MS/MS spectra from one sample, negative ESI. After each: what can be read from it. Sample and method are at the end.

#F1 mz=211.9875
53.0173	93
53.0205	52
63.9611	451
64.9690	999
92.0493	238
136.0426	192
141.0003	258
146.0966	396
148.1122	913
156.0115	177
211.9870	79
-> Unassigned. The spectrum may be mixed. Elutes at 1.7 min. Collision energy 30.

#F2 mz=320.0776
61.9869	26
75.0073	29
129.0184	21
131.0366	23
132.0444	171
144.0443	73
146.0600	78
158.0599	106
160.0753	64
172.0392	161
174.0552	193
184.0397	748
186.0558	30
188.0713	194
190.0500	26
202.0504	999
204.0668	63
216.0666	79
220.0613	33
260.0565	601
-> Best ion formula, uncertain: C15H14NO7-. (p = 0.75). Elutes at 1.7 min. Collision energy 30.
Assigned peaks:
  132.0444: C8H6NO-
  144.0443: C9H6NO-
  146.0600: C9H8NO-
  158.0599: C10H8NO-
  160.0753: C10H10NO-
  172.0392: C10H6NO2-
  174.0552: C10H8NO2-
  184.0397: C11H6NO2-
  188.0713: C11H10NO2-
  202.0504: C11H8NO3-

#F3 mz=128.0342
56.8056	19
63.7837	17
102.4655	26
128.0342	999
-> Best ion formula, uncertain: C5H6NO3-. This scan alone may not settle the call. Elutes at 1.7 min. Collision energy 30.

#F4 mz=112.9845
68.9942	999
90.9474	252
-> Ion C2F3O2-, likely [M-H]- of C2HF3O2; structure open. This scan alone may not settle the call. (p = 0.90). Elutes at 1.7 min. Collision energy 30.
Assigned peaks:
  68.9942: CF3-
Possible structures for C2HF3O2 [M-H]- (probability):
  Trifluoroacetic acid, O=C(O)C(F)(F)F: 43%
  2,2-difluoro-2-hydroxyacetyl fluoride, O=C(F)C(O)(F)F: 4%
  not listed: 53%

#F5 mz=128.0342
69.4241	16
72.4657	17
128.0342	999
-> Ion formula C5H6NO3-; adduct and structure open. This scan alone may not settle the call. Elutes at 1.8 min. Collision energy 30.

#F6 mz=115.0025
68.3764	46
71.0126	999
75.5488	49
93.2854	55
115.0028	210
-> [M-H]- of C4H4O4; best candidate, uncertain: Fumaric acid, O=C(O)C=CC(=O)O. This scan alone may not settle the call. (p = 0.62). Elutes at 1.8 min. Collision energy 30.
Assigned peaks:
  71.0126: C3H3O2-
  115.0028: precursor
Possible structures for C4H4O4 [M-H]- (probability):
  Fumaric acid, O=C(O)C=CC(=O)O: 62%
  not listed: 38%

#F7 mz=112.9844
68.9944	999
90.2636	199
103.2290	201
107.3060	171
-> [M-H]- of C2HF3O2, probably Trifluoroacetic acid, O=C(O)C(F)(F)F. Likely class: Carboxylic acids and derivatives. This scan alone may not settle the call. (p = 0.77). Elutes at 1.8 min. Collision energy 30.
Assigned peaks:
  68.9944: CF3-
Possible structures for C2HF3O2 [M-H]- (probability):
  Trifluoroacetic acid, O=C(O)C(F)(F)F: 77%
  not listed: 23%

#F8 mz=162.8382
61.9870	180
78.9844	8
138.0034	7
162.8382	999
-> Reads as inorganic or metal-containing ion. This scan alone may not settle the call. (p = 0.78). Elutes at 1.8 min. Collision energy 30.

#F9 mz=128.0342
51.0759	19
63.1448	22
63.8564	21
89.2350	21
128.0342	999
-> Ion formula C5H6NO3-; adduct and structure open. This scan alone may not settle the call. Elutes at 1.9 min. Collision energy 30.

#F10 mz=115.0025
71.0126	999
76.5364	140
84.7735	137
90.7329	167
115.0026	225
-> [M-H]- of C4H4O4; best candidate, uncertain: Fumaric acid, O=C(O)C=CC(=O)O. This scan alone may not settle the call. (p = 0.62). Elutes at 1.9 min. Collision energy 30.
Assigned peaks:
  71.0126: C3H3O2-
  115.0026: precursor
Possible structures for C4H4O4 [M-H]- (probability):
  Fumaric acid, O=C(O)C=CC(=O)O: 62%
  not listed: 38%

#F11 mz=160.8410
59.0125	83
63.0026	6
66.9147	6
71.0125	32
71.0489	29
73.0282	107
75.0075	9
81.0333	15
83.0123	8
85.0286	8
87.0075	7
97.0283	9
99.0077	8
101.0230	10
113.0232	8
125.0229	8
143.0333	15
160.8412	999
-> Not annotated. Elutes at 1.9 min. Collision energy 30.

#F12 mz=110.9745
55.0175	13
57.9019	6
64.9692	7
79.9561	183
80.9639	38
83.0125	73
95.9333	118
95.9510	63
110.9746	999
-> [M-H]- of CH4O4S, probably Methyl bisulfate, COS(=O)(=O)O. Likely class: Organic sulfuric acids and derivatives. (p = 0.78). Elutes at 1.9 min. Collision energy 30.
Assigned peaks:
  80.9639: HO3S-
  110.9746: precursor
Possible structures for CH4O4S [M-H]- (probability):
  Methyl bisulfate, COS(=O)(=O)O: 78%
  not listed: 22%

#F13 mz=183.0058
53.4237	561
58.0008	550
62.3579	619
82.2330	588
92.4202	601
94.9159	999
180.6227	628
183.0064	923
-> Best ion formula, uncertain: C5H8ClO5-. Another ion of the same compound would help confirm this. Much of the strong signal is not assigned to this ion. Elutes at 1.9 min. Collision energy 30.

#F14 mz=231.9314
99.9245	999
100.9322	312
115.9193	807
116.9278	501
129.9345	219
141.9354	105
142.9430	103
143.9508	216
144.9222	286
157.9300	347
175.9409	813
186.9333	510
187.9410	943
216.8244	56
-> Reads as inorganic or metal-containing ion. (p = 0.80). Elutes at 1.9 min. Collision energy 30.

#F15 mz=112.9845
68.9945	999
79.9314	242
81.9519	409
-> [M-H]- of C2HF3O2, probably Trifluoroacetic acid, O=C(O)C(F)(F)F. Likely class: Carboxylic acids and derivatives. This scan alone may not settle the call. (p = 0.78). Elutes at 1.9 min. Collision energy 30.
Assigned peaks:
  68.9945: CF3-
Possible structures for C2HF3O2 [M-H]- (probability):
  Trifluoroacetic acid, O=C(O)C(F)(F)F: 78%
  not listed: 22%

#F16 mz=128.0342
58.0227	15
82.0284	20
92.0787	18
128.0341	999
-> Best ion formula, uncertain: C5H6NO3-. Elutes at 1.9 min. Collision energy 30.

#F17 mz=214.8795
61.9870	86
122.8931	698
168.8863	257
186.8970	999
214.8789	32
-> Reads as inorganic or metal-containing ion. (p = 0.80). Elutes at 1.9 min. Collision energy 30.

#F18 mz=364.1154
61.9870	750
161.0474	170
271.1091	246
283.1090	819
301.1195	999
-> Candidate ion formulas, none certain: C14H23NO8P- 0.47. Elutes at 1.9 min. Collision energy 30.

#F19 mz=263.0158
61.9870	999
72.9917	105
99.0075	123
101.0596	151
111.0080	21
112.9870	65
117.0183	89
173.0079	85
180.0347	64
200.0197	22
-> Best ion formula, uncertain: C7H7N2O9-. (p = 0.70). Elutes at 2.0 min. Collision energy 30.
Assigned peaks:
  72.9917: C2HO3-
  99.0075: C4H3O3-
  112.9870: C4HO4-
  117.0183: C4H5O4-
  173.0079: C6H5O6-

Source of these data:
Sample origin: Arabidopsis thaliana
MS platform: Thermo Q Exactive HF hybrid Orbitrap
Sample metadata: material: plant tissue; method: HILIC amide, negative mode
Study: Arabidopsis Nit1 knockout metabolomics
